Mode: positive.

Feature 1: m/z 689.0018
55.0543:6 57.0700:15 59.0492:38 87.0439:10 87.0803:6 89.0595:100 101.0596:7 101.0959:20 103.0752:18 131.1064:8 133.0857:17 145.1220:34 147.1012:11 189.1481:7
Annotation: Low-mass fragments fit 89.0595 C4H9O2+, 87.0439 C4H7O2+, 59.0492 C3H7O+, 57.0700 C4H9+, 55.0543 C4H7+. Often a marker: 89.0595 (polyethylene glycol unit); isomers are possible. Elutes at 20.3 min.

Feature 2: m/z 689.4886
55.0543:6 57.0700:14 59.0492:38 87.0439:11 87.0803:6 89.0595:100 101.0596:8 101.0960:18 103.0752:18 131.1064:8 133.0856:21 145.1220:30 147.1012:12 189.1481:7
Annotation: Low-mass fragments fit 89.0595 C4H9O2+, 87.0439 C4H7O2+, 59.0492 C3H7O+, 57.0700 C4H9+, 55.0543 C4H7+. Often a marker: 89.0595 (polyethylene glycol unit); isomers are possible. Elutes at 20.3 min.

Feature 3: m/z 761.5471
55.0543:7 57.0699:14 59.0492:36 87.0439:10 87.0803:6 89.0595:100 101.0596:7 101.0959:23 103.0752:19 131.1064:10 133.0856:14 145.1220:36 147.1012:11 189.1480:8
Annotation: Low-mass fragments fit 89.0595 C4H9O2+, 87.0439 C4H7O2+, 59.0492 C3H7O+, 57.0699 C4H9+, 55.0543 C4H7+. Often a marker: 89.0595 (polyethylene glycol unit); isomers are possible. Elutes at 20.3 min.

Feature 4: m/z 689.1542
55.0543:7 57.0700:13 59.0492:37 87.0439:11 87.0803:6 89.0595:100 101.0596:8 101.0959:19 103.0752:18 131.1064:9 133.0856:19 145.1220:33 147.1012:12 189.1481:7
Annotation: Formula candidates: C28H33O20+, score 0.85. The first would be C28H32O20 as [M+H]+. Assuming C28H33O20+: fragment formulas: 189.1481 C10H21O3+, 147.1012 C7H15O3+, 145.1220 C8H17O2+, 133.0856 C6H13O3+, 131.1064 C7H15O2+, 103.0752 C5H11O2+, 101.0959 C6H13O+, 101.0596 C5H9O2+, 89.0595 C4H9O2+, 87.0803 C5H11O+, 87.0439 C4H7O2+, 59.0492 C3H7O+, 57.0700 C4H9+, 55.0543 C4H7+. Elutes at 20.3 min.

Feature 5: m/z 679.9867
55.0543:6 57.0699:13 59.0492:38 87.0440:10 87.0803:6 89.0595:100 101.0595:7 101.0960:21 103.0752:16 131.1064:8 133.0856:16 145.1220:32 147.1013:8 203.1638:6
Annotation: Low-mass fragments fit 89.0595 C4H9O2+, 87.0440 C4H7O2+, 59.0492 C3H7O+, 57.0699 C4H9+, 55.0543 C4H7+. Often a marker: 89.0595 (polyethylene glycol unit); isomers are possible. Elutes at 20.3 min.

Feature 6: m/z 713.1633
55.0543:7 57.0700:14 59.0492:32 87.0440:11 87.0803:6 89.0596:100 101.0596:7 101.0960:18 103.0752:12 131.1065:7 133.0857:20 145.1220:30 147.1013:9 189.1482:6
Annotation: Formula candidates: C41H29O12+, score 0.14. Low-mass fragments fit 89.0596 C4H9O2+, 87.0440 C4H7O2+, 59.0492 C3H7O+, 57.0700 C4H9+, 55.0543 C4H7+. Often a marker: 89.0596 (polyethylene glycol unit); isomers are possible. Elutes at 20.3 min.

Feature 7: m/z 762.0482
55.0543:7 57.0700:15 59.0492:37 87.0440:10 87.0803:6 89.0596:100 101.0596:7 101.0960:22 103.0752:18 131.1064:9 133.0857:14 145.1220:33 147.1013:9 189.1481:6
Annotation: Low-mass fragments fit 89.0596 C4H9O2+, 87.0440 C4H7O2+, 59.0492 C3H7O+, 57.0700 C4H9+, 55.0543 C4H7+. Often a marker: 89.0596 (polyethylene glycol unit); isomers are possible. Elutes at 20.3 min.

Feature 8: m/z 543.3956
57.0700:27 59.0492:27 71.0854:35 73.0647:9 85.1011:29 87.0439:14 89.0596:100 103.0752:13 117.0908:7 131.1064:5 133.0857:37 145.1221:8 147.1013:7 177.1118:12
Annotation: Low-mass fragments fit 89.0596 C4H9O2+, 87.0439 C4H7O2+, 85.1011 C6H13+, 71.0854 C5H11+, 59.0492 C3H7O+, 57.0700 C4H9+. Often a marker: 89.0596 (polyethylene glycol unit); isomers are possible. Elutes at 20.3 min.

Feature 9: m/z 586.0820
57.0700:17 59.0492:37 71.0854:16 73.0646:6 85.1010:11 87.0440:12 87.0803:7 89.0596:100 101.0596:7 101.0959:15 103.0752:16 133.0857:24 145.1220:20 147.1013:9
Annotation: Formula candidates: C26H20NO15+, score 0.46. Low-mass fragments fit 101.0596 C5H9O2+, 89.0596 C4H9O2+, 87.0440 C4H7O2+, 85.1010 C6H13+, 71.0854 C5H11+, 59.0492 C3H7O+, 57.0700 C4H9+. Often a marker: 89.0596 (polyethylene glycol unit); isomers are possible. Elutes at 20.3 min.

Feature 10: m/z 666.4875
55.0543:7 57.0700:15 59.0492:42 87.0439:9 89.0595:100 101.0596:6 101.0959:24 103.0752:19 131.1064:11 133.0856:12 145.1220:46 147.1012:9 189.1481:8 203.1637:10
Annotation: Low-mass fragments fit 89.0595 C4H9O2+, 87.0439 C4H7O2+, 59.0492 C3H7O+, 57.0700 C4H9+, 55.0543 C4H7+. Often a marker: 89.0595 (polyethylene glycol unit); isomers are possible. Elutes at 20.3 min.

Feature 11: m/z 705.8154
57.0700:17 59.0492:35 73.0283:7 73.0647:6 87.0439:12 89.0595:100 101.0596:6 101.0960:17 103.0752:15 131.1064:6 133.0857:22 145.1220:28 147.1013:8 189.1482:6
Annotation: Low-mass fragments fit 89.0595 C4H9O2+, 87.0439 C4H7O2+, 73.0283 C3H5O2+, 59.0492 C3H7O+, 57.0700 C4H9+. Often a marker: 89.0595 (polyethylene glycol unit); isomers are possible. Elutes at 20.3 min.

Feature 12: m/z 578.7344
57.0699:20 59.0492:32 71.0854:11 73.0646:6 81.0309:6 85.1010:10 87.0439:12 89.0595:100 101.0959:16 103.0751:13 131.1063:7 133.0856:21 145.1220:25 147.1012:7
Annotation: Low-mass fragments fit 89.0595 C4H9O2+, 87.0439 C4H7O2+, 85.1010 C6H13+, 71.0854 C5H11+, 59.0492 C3H7O+, 57.0699 C4H9+. Often a marker: 89.0595 (polyethylene glycol unit); isomers are possible. Elutes at 20.3 min.

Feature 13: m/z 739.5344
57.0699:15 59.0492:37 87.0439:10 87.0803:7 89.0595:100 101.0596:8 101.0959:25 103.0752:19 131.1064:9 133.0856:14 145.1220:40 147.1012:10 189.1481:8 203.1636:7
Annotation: Formula candidates: C42H75O10+, score 0.48. Low-mass fragments fit 89.0595 C4H9O2+, 87.0439 C4H7O2+, 59.0492 C3H7O+, 57.0699 C4H9+. Often a marker: 89.0595 (polyethylene glycol unit); isomers are possible. Elutes at 20.3 min.

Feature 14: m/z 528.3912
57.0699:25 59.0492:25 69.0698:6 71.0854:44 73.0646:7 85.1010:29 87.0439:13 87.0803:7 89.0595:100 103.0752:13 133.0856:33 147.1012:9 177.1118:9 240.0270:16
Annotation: Formula candidates: C29H54NO7+, score 0.21. Low-mass fragments fit 89.0595 C4H9O2+, 87.0439 C4H7O2+, 85.1010 C6H13+, 71.0854 C5H11+, 69.0698 C5H9+, 59.0492 C3H7O+, 57.0699 C4H9+. Often a marker: 89.0595 (polyethylene glycol unit); isomers are possible. Elutes at 20.3 min.

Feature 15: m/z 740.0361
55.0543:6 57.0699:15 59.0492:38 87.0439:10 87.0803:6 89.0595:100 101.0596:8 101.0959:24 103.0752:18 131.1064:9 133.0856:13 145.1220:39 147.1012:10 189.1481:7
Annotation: Low-mass fragments fit 89.0595 C4H9O2+, 87.0439 C4H7O2+, 59.0492 C3H7O+, 57.0699 C4H9+, 55.0543 C4H7+. Often a marker: 89.0595 (polyethylene glycol unit); isomers are possible. Elutes at 20.4 min.

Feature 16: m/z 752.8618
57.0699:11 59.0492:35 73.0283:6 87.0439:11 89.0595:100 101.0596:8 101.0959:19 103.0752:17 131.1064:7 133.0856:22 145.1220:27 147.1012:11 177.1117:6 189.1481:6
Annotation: Low-mass fragments fit 89.0595 C4H9O2+, 87.0439 C4H7O2+, 73.0283 C3H5O2+, 59.0492 C3H7O+, 57.0699 C4H9+. Often a marker: 89.0595 (polyethylene glycol unit); isomers are possible. Elutes at 20.4 min.

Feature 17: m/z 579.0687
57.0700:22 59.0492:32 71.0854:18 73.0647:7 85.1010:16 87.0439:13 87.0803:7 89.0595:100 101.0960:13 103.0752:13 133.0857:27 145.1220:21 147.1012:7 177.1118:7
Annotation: Formula candidates: C17H23O22+, score 0.15. Low-mass fragments fit 89.0595 C4H9O2+, 87.0439 C4H7O2+, 85.1010 C6H13+, 71.0854 C5H11+, 59.0492 C3H7O+, 57.0700 C4H9+. Often a marker: 89.0595 (polyethylene glycol unit); isomers are possible. Elutes at 20.4 min.

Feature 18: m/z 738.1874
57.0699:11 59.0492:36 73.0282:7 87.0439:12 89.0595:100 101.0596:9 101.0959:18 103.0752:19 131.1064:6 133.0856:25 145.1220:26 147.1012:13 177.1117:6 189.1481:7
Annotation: Formula candidates: C32H36NO19+, score 0.32. Low-mass fragments fit 89.0595 C4H9O2+, 87.0439 C4H7O2+, 73.0282 C3H5O2+, 59.0492 C3H7O+, 57.0699 C4H9+. Often a marker: 89.0595 (polyethylene glycol unit); isomers are possible. Elutes at 20.4 min.

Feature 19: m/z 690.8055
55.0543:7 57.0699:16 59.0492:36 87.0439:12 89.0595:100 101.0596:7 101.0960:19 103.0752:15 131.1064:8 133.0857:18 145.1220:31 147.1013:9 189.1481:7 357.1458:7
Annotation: Low-mass fragments fit 89.0595 C4H9O2+, 87.0439 C4H7O2+, 59.0492 C3H7O+, 57.0699 C4H9+, 55.0543 C4H7+. Often a marker: 89.0595 (polyethylene glycol unit); isomers are possible. Elutes at 20.4 min.

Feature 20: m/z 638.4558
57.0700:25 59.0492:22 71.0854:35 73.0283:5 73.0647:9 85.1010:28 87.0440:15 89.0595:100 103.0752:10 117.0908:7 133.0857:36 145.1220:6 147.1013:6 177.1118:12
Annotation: Low-mass fragments fit 89.0595 C4H9O2+, 87.0440 C4H7O2+, 85.1010 C6H13+, 73.0283 C3H5O2+, 71.0854 C5H11+, 59.0492 C3H7O+, 57.0700 C4H9+. Often a marker: 89.0595 (polyethylene glycol unit); isomers are possible. Elutes at 20.4 min.

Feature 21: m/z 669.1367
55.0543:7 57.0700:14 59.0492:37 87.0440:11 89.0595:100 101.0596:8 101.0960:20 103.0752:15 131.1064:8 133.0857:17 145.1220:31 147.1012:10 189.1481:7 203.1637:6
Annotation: Formula candidates: C39H25O11+, score 0.36. Low-mass fragments fit 89.0595 C4H9O2+, 87.0440 C4H7O2+, 59.0492 C3H7O+, 57.0700 C4H9+, 55.0543 C4H7+. Often a marker: 89.0595 (polyethylene glycol unit); isomers are possible. Elutes at 20.4 min.

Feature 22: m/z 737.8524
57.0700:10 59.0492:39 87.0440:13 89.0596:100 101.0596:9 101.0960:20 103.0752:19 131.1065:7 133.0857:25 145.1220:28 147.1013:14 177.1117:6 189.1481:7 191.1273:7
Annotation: Low-mass fragments fit 89.0596 C4H9O2+, 87.0440 C4H7O2+, 59.0492 C3H7O+, 57.0700 C4H9+. Often a marker: 89.0596 (polyethylene glycol unit); isomers are possible. Elutes at 20.4 min.

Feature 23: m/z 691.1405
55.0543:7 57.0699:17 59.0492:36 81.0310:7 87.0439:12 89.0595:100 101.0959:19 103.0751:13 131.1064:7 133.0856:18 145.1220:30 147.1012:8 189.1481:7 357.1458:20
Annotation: Formula candidates: C36H28NaO13+, score 0.15. Low-mass fragments fit 89.0595 C4H9O2+, 87.0439 C4H7O2+, 59.0492 C3H7O+, 57.0699 C4H9+, 55.0543 C4H7+. Often a marker: 89.0595 (polyethylene glycol unit); isomers are possible. Elutes at 20.4 min.

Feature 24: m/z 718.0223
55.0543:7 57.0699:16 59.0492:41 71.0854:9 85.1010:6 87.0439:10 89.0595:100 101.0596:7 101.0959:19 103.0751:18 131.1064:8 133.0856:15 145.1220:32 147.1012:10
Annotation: Low-mass fragments fit 89.0595 C4H9O2+, 87.0439 C4H7O2+, 85.1010 C6H13+, 71.0854 C5H11+, 59.0492 C3H7O+, 57.0699 C4H9+, 55.0543 C4H7+. Often a marker: 89.0595 (polyethylene glycol unit); isomers are possible. Elutes at 20.4 min.

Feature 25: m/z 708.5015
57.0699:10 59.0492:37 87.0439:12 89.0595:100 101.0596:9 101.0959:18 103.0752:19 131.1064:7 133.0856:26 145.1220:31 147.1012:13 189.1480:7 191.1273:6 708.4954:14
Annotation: Formula candidates: C40H70NO9+, score 0.59. The first would be C40H69NO9 as [M+H]+. Assuming C40H70NO9+: fragment formulas: 191.1273 C9H19O4+, 189.1480 C10H21O3+, 147.1012 C7H15O3+, 145.1220 C8H17O2+, 131.1064 C7H15O2+, 103.0752 C5H11O2+, 101.0959 C6H13O+, 101.0596 C5H9O2+, 87.0439 C4H7O2+, 59.0492 C3H7O+, 57.0699 C4H9+. Elutes at 20.4 min.

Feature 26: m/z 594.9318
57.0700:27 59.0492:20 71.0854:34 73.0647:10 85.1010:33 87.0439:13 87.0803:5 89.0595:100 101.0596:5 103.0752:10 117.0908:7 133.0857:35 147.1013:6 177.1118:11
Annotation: Low-mass fragments fit 89.0595 C4H9O2+, 87.0439 C4H7O2+, 85.1010 C6H13+, 71.0854 C5H11+, 59.0492 C3H7O+, 57.0700 C4H9+. Often a marker: 89.0595 (polyethylene glycol unit); isomers are possible. Elutes at 20.4 min.

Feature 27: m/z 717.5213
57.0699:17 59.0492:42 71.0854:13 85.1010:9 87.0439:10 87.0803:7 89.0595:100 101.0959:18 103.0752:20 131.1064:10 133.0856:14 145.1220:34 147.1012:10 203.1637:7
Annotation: Low-mass fragments fit 89.0595 C4H9O2+, 87.0439 C4H7O2+, 85.1010 C6H13+, 71.0854 C5H11+, 59.0492 C3H7O+, 57.0699 C4H9+. Often a marker: 89.0595 (polyethylene glycol unit); isomers are possible. Elutes at 20.5 min.

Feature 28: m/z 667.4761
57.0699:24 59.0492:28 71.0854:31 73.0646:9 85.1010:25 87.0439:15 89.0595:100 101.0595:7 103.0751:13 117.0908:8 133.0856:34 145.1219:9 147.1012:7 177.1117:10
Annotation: Formula candidates: C38H67O9+, score 0.64. The first would be C38H66O9 as [M+H]+. Assuming C38H67O9+: main product ions: 147.1012 C7H15O3+, 145.1219 C8H17O2+, 117.0908 C6H13O2+, 103.0751 C5H11O2+, 101.0595 C5H9O2+, 87.0439 C4H7O2+, 85.1010 C6H13+, 73.0646 C4H9O+, 71.0854 C5H11+, 59.0492 C3H7O+, 57.0699 C4H9+. Elutes at 20.5 min.

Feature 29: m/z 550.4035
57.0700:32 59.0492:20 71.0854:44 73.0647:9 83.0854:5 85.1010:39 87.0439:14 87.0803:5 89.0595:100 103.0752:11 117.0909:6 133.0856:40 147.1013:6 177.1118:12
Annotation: Low-mass fragments fit 89.0595 C4H9O2+, 87.0439 C4H7O2+, 85.1010 C6H13+, 71.0854 C5H11+, 59.0492 C3H7O+, 57.0700 C4H9+. Often a marker: 89.0595 (polyethylene glycol unit); isomers are possible. Elutes at 20.5 min.

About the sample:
MS platform: Q Exactive HF
Run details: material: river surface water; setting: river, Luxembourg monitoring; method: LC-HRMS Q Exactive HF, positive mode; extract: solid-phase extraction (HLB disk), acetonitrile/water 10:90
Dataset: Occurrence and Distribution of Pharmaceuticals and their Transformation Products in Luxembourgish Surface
